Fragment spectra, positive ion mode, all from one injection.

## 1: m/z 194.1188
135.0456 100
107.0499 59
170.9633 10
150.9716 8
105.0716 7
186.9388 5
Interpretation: Composition C11H16NO2+; not identified further. A better scan would help confirm this. Much of the strong signal is not assigned to this ion. tR 0.3 min.

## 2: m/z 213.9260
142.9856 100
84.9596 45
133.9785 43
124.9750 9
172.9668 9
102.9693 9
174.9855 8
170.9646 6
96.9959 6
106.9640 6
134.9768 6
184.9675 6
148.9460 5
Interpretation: Likely inorganic or metal-containing ion. (p = 0.80). tR 2.3 min.

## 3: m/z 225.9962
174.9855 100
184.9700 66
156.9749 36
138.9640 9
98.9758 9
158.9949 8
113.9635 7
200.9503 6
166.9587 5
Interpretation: Likely inorganic or metal-containing ion. (p = 0.80). tR 3.4 min.

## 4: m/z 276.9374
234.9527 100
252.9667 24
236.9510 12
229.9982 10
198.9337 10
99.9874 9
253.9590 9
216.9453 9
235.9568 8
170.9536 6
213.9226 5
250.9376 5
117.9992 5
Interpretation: Likely inorganic or metal-containing ion. (p = 0.80). tR 5.0 min.

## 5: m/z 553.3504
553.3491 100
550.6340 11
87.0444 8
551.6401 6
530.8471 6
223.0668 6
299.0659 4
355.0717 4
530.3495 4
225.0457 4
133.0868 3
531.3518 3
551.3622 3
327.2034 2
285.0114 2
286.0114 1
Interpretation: No formula scored well. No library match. tR 8.3 min.

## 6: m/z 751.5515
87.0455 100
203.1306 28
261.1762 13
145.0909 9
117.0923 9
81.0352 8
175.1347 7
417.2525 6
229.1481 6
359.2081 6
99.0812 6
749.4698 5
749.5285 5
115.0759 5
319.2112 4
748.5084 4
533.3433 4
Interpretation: No formula scored well. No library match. tR 9.6 min.

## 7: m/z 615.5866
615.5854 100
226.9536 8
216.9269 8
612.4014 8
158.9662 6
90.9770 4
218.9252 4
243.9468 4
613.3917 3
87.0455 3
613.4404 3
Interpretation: Likely inorganic or metal-containing ion. (p = 0.80). tR 11.0 min.

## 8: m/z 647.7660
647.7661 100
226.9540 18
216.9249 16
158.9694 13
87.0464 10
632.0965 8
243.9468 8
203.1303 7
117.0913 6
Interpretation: Likely inorganic or metal-containing ion. (p = 0.80). tR 11.1 min.

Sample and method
Source: Mus musculus
Acquired on: maXis
Preparation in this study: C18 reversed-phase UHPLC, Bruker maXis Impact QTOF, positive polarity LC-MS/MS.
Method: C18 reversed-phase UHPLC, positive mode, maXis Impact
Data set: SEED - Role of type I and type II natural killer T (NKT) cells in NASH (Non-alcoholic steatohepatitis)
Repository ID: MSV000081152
